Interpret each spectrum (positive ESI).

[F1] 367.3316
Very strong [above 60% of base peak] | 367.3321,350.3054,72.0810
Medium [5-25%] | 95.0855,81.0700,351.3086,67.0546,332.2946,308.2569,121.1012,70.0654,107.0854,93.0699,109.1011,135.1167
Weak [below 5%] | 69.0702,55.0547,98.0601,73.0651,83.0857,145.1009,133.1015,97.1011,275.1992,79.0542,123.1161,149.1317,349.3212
A weak lead: FA 18:2;O amide of putrescine, C22H42N2O2, [M+H]+. Confidence 0.69. Retention 294 s.
Annotated peaks: m/z 55.0547 C4H7+ | m/z 67.0546 C5H7+ | m/z 69.0702 C5H9+ | m/z 70.0654 C4H8N+ | m/z 72.0810 C4H10N+ | m/z 73.0651 C4H9O+ | m/z 81.0700 C6H9+ | m/z 83.0857 C6H11+ | m/z 93.0699 C7H9+ | m/z 95.0855 C7H11+ | m/z 98.0601 C5H8NO+ | m/z 107.0854 C8H11+ | m/z 109.1011 C8H13+ | m/z 121.1012 C9H13+ | m/z 135.1167 C10H15+ | m/z 145.1009 C11H13+ | m/z 332.2946 C22H38NO+ (H2O + NH3 lost) | m/z 350.3054 C22H40NO2+ (NH3 lost) | m/z 367.3321 C22H43N2O2+ precursor

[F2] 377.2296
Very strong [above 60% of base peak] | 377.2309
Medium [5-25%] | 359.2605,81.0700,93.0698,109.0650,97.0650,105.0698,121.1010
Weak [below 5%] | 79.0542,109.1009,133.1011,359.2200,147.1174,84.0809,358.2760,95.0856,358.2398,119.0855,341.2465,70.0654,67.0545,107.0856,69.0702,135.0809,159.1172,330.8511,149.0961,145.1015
Precursor loses H2O to 359.2200. By mass alone: 159.1172 C12H15+, 149.0961 C10H13O+, 147.1174 C11H15+, 145.1015 C11H13+, 135.0809 C9H11O+, 133.1011 C10H13+, 121.1010 C9H13+, 119.0855 C9H11+, 109.1009 C8H13+, 109.0650 C7H9O+, 107.0856 C8H11+, 105.0698 C8H9+, 97.0650 C6H9O+, 95.0856 C7H11+, 93.0698 C7H9+, 84.0809 C5H10N+, 81.0700 C6H9+, 79.0542 C6H7+, 70.0654 C4H8N+, 69.0702 C5H9+, 67.0545 C5H7+. Possible markers: 84.0809 (lysine or pipecolate immonium), 70.0654 (proline immonium). Retention 295 s.

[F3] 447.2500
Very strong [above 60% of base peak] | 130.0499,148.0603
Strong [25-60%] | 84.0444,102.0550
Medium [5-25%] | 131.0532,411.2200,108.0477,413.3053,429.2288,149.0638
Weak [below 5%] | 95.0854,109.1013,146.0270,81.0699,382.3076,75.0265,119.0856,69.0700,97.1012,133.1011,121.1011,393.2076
Tentative composition C24H40KO5+. Another ion of the same compound would help confirm this. Much of the strong signal is not assigned to this ion. Retention 297 s.

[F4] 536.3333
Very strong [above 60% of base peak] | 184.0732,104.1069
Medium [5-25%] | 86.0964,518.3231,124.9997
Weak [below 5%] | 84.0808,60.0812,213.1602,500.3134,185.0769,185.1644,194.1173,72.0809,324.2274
A weak lead: LPC 18:2;O, C26H50NO8P, [M+H]+. Confidence 0.94. Retention 299 s.
Annotated peaks: m/z 60.0812 C3H10N+ | m/z 84.0808 C5H10N+ | m/z 86.0964 C5H12N+ | m/z 104.1069 C5H14NO+ | m/z 124.9997 C2H6O4P+ | m/z 184.0732 C5H15NO4P+ | m/z 518.3231 C26H49NO7P+ (H2O lost)

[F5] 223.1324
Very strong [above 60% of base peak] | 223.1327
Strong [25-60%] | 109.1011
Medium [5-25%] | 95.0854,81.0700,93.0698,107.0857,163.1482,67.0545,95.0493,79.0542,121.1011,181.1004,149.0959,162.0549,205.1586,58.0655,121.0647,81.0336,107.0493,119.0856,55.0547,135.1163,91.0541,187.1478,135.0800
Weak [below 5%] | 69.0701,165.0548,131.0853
C13H19O3+; most likely C13H18O3 as [M+H]+. No structure assigned. Confidence 0.75. Retention 295 s.
Annotated peaks: m/z 55.0547 C4H7+ (C9H12O3 lost) | m/z 67.0545 C5H7+ (C8H12O3 lost) | m/z 69.0701 C5H9+ (C8H10O3 lost) | m/z 79.0542 C6H7+ (C7H12O3 lost) | m/z 81.0336 C5H5O+ (C8H14O2 lost) | m/z 81.0700 C6H9+ (C7H10O3 lost) | m/z 91.0541 C7H7+ (C6H12O3 lost) | m/z 93.0698 C7H9+ (C6H10O3 lost) | m/z 95.0493 C6H7O+ (C7H12O2 lost) | m/z 95.0854 C7H11+ (C6H8O3 lost) | m/z 107.0493 C7H7O+ (C6H12O2 lost) | m/z 107.0857 C8H11+ (C5H8O3 lost) | m/z 109.1011 C8H13+ (C5H6O3 lost) | m/z 119.0856 C9H11+ (C4H8O3 lost) | m/z 121.0647 C8H9O+ (C5H10O2 lost) | m/z 121.1011 C9H13+ (C4H6O3 lost) | m/z 131.0853 C10H11+ (C3H8O3 lost) | m/z 135.0800 C9H11O+ (C4H8O2 lost) | m/z 135.1163 C10H15+ (C3H4O3 lost) | m/z 149.0959 C10H13O+ (C3H6O2 lost) | m/z 165.0548 C9H9O3+ (C4H10 lost) | m/z 223.1327 C13H19O3+ precursor

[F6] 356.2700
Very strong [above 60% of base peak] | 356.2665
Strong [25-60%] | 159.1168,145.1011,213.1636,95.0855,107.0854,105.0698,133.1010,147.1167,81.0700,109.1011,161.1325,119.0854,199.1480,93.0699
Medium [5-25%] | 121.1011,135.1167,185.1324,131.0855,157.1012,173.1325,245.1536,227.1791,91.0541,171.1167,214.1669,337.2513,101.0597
By mass alone: 173.1325 C13H17+, 171.1167 C13H15+, 161.1325 C12H17+, 159.1168 C12H15+, 157.1012 C12H13+, 147.1167 C11H15+, 145.1011 C11H13+, 135.1167 C10H15+, 133.1010 C10H13+, 131.0855 C10H11+, 121.1011 C9H13+, 119.0854 C9H11+, 109.1011 C8H13+, 107.0854 C8H11+, 105.0698 C8H9+, 101.0597 C5H9O2+, 95.0855 C7H11+, 93.0699 C7H9+, 91.0541 C7H7+, 81.0700 C6H9+. Possible markers: 91.0541 (benzyl or tropylium). Retention 294 s.

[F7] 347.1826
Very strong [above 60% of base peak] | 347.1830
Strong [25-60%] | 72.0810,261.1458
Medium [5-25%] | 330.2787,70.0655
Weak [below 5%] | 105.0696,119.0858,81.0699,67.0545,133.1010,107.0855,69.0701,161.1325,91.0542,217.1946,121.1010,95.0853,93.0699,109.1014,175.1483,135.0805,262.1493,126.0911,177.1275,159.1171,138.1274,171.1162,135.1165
By mass alone: 161.1325 C12H17+, 135.0805 C9H11O+, 133.1010 C10H13+, 121.1010 C9H13+, 119.0858 C9H11+, 109.1014 C8H13+, 107.0855 C8H11+, 105.0696 C8H9+, 95.0853 C7H11+, 93.0699 C7H9+, 91.0542 C7H7+, 81.0699 C6H9+, 72.0810 C4H10N+, 70.0655 C4H8N+, 69.0701 C5H9+, 67.0545 C5H7+. Possible markers: 70.0655 (proline immonium). Retention 293 s.

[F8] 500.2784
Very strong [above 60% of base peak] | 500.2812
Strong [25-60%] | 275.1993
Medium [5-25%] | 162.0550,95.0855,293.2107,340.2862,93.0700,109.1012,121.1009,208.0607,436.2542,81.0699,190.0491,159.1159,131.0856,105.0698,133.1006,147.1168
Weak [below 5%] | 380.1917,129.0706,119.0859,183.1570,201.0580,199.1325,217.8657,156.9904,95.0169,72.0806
C27H43NNaO4S+; most likely C27H43NO4S as [M+Na]+. No structure assigned. Class: Steroids and steroid derivatives. Another ion of the same compound would help confirm this. Confidence 0.82. Retention 293 s.
Annotated peaks: m/z 72.0806 C4H10N+ | m/z 81.0699 C6H9+ | m/z 93.0700 C7H9+ | m/z 95.0169 C2H7O2S+ | m/z 95.0855 C7H11+ | m/z 105.0698 C8H9+ | m/z 109.1012 C8H13+ | m/z 119.0859 C9H11+ | m/z 121.1009 C9H13+ | m/z 129.0706 C10H9+ | m/z 131.0856 C10H11+ | m/z 133.1006 C10H13+ | m/z 147.1168 C11H15+ | m/z 159.1159 C12H15+ | m/z 162.0550 C9H8NO2+ | m/z 190.0491 C10H8NO3+ | m/z 199.1325 C11H19O3+ | m/z 201.0580 C9H13O3S+ | m/z 208.0607 C10H10NO4+ | m/z 275.1993 C18H27O2+ | m/z 293.2107 C18H29O3+ | m/z 500.2812 C27H43NNaO4S+ precursor

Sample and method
Organism or sample type: Homo sapiens
MS platform: Q Exactive
Preparation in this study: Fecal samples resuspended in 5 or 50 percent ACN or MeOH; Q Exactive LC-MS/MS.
Run details: extract: 50% acetonitrile; material: feces
Study: Fecal characterization test dataset
